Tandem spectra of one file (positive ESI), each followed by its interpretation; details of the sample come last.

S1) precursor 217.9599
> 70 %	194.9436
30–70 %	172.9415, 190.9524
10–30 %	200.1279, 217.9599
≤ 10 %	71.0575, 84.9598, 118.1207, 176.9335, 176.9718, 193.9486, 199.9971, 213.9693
Reads as inorganic or metal-containing ion. Retention time: 11 s.

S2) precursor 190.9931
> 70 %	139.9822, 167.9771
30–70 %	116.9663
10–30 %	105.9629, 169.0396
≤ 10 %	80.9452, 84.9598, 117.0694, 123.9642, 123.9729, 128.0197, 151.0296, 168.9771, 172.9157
Reads as inorganic or metal-containing ion. Retention time: 12 s.

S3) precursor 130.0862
> 70 %	84.0809 [C5H10N+ (loss of CH2O2)]
30–70 %	130.0863 [precursor]
10–30 %	84.0445 [C4H6NO+ (loss of C2H6O)]
≤ 10 %	85.0842, 87.0042, 102.0220, 107.0009, 112.1120
Tentatively Pipecolic acid, O=C(O)C1CCCCN1 (C6H11NO2, [M+H]+). Class: Carboxylic acids and derivatives. Retention time: 13 s.
Structure candidates for C6H11NO2 [M+H]+, most likely first: Pipecolic acid, O=C(O)C1CCCCN1 0.68 | not listed 0.32

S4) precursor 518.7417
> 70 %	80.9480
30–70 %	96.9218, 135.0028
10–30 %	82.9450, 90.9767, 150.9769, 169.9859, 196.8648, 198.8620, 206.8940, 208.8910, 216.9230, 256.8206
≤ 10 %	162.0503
Reads as inorganic or metal-containing ion. Retention time: 17 s.

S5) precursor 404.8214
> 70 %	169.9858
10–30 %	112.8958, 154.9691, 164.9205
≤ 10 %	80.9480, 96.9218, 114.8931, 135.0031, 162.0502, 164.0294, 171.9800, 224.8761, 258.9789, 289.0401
Reads as inorganic or metal-containing ion. Retention time: 18 s.

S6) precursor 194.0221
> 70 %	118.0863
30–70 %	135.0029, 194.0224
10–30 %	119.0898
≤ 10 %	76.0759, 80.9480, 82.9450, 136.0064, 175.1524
Unknown. Retention time: 19 s.

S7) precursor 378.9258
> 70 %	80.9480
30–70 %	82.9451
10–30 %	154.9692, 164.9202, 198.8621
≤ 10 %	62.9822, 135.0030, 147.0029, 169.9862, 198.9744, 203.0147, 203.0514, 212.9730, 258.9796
Reads as inorganic or metal-containing ion. Retention time: 19 s.

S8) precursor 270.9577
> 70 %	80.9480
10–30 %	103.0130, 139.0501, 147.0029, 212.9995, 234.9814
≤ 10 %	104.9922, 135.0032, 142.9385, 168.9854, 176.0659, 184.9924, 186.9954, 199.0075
Reads as inorganic or metal-containing ion. A better scan would help confirm this. Retention time: 21 s.

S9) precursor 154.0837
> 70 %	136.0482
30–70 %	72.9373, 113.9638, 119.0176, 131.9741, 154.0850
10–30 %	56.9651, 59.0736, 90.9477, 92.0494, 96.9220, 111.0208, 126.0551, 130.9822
Composition C6H13NNaO2+; not identified further. Another ion of the same compound would help confirm this. Retention time: 23 s.

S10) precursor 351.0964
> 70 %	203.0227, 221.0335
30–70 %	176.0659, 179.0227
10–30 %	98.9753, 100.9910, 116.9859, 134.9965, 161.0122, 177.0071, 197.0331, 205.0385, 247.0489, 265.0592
Likely calcium adduct ion: CaC12H23O9+. Retention time: 23 s.

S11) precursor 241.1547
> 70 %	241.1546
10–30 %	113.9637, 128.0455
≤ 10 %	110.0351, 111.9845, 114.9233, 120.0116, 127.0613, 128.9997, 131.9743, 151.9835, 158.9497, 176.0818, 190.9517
Tentative composition C12H21N2O3+. A better scan would help confirm this. Retention time: 25 s.

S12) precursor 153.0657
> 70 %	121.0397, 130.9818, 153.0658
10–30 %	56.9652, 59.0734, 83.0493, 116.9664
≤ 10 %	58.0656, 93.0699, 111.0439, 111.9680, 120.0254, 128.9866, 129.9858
C7H9N2O2+; most likely C7H8N2O2 as [M+H]+. No structure assigned. Retention time: 26 s.

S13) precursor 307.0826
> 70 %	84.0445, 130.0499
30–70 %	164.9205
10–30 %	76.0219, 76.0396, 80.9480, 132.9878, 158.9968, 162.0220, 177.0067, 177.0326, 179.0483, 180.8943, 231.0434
Fragments with one fitting formula: 84.0445 C4H6NO+, 76.0396 C2H6NO2+. Possible markers: 84.0445 (glutamate or glutamine fragment). Retention time: 27 s.

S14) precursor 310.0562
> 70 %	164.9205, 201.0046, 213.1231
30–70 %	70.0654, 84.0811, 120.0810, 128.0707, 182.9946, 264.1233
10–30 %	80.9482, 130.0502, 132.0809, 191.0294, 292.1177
Tentative composition C8H17NNaO8S+. Another ion of the same compound would help confirm this. Retention time: 27 s.

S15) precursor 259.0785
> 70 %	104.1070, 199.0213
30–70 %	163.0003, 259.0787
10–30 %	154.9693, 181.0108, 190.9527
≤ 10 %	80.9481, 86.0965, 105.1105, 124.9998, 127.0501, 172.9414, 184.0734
Fragments with one fitting formula: 127.0501 C5H7N2O2+. Retention time: 27 s.

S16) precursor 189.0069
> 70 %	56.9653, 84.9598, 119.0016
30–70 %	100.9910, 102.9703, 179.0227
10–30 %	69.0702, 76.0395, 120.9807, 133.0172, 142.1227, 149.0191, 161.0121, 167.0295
Likely calcium adduct ion: CaC5H9O5+. Retention time: 27 s.

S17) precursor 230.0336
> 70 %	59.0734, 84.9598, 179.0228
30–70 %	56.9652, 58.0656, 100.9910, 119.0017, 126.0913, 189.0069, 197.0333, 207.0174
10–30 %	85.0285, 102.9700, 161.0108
Likely calcium adduct ion: CaC7H12NO5+. Retention time: 27 s.

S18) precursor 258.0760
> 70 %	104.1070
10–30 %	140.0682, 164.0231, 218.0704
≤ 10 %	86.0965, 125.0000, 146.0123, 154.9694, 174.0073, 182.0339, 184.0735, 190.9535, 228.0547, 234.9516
Fragments with one fitting formula: 104.1070 C5H14NO+. Possible markers: 104.1070 (choline). Retention time: 34 s.

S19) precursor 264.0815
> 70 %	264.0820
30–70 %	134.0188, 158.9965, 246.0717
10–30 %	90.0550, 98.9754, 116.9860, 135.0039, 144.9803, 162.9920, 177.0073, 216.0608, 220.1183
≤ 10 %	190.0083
Losses from the precursor: H2O to 246.0717. Fragments with one fitting formula: 90.0550 C3H8NO2+. Retention time: 34 s.

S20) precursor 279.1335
> 70 %	120.0808 [C8H10N+], 132.0656 [C5H10NO3+]
30–70 %	116.0708 [C5H10NO2+], 136.0759 [C8H10NO+], 204.0439
10–30 %	124.0871, 149.0193, 156.0116, 279.1327 [precursor]
≤ 10 %	70.0654 [C4H8N+], 80.9481, 86.0600 [C4H8NO+], 150.0584, 221.0189
[M+H]+ of C14H18N2O4; probably NC(Cc1ccccc1)C(=O)N1CC(O)CC1C(=O)O or a near isomer. Class: Carboxylic acids and derivatives. Retention time: 35 s.
Structure candidates for C14H18N2O4 [M+H]+, most likely first: NC(Cc1ccccc1)C(=O)N1CC(O)CC1C(=O)O 0.74 | not listed 0.26

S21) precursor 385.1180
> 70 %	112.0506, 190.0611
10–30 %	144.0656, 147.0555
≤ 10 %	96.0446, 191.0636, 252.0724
Fragments with one fitting formula: 144.0656 C6H10NO3+, 112.0506 C4H6N3O+. Ranked ion formulas (unconfirmed): C15H21N4O6S+ (score 0.12, explains 80%). Retention time: 39 s.

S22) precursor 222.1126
> 70 %	176.1068 [C11H14NO+ (loss of CH2O2)]
30–70 %	199.9954, 222.1128 [precursor]
10–30 %	58.0656 [C3H8N+], 119.0488 [C8H7O+], 158.0961 [C11H12N+ (loss of CH2O2 + H2O)], 176.9804, 178.1223 [C11H16NO+ (loss of CO2)]
≤ 10 %	153.9558, 153.9803, 161.9600, 177.0069, 179.9715, 194.9912
C12H16NO3+; most likely C12H15NO3 as [M+H]+. No structure assigned. Retention time: 40 s.

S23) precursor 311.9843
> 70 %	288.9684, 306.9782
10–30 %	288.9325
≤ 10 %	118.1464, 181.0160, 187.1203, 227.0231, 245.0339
Reads as inorganic or metal-containing ion. Retention time: 44 s.

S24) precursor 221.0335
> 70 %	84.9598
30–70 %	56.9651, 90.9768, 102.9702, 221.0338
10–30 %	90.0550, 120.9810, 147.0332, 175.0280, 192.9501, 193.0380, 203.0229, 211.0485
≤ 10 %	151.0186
Likely calcium adduct ion: CaC6H13O6+. Retention time: 44 s.

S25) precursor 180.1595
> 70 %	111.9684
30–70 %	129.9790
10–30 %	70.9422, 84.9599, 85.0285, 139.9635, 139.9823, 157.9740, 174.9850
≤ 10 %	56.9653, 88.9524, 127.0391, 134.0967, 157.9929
Reads as inorganic or metal-containing ion. Retention time: 47 s.

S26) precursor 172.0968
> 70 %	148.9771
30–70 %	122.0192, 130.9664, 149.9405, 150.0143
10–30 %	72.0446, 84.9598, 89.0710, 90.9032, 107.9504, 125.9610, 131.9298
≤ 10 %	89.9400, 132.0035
Tentative composition C8H14NO3+. Much of the strong signal is not assigned to this ion. Retention time: 50 s.

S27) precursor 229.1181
> 70 %	116.0706 [C5H10NO2+], 170.0812 [C8H12NO3+ (loss of C2H5NO)]
30–70 %	86.0965 [C5H12N+]
10–30 %	56.9653, 84.0444 [C4H6NO+], 84.9599, 100.9911, 127.0392 [C6H7O3+], 130.0499 [C5H8NO3+ (loss of C5H9NO)], 179.0228
≤ 10 %	100.0757 [C5H10NO+], 161.0114, 189.0070, 229.1185 [precursor]
C10H17N2O4+; most likely C10H16N2O4 as [M+H]+. No structure assigned. Class: Carboxylic acids and derivatives. Retention time: 61 s.

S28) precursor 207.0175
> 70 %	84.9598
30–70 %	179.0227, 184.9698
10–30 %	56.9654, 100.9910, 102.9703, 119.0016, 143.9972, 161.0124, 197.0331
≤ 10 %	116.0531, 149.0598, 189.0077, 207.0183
Likely calcium adduct ion: CaC5H11O6+. Retention time: 70 s.

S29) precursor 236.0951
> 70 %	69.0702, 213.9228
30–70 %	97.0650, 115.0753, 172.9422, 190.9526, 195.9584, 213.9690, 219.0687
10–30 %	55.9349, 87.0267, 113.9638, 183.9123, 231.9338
Composition C9H18NO4S+; not identified further. A better scan would help confirm this. Much of the strong signal is not assigned to this ion. Retention time: 72 s.
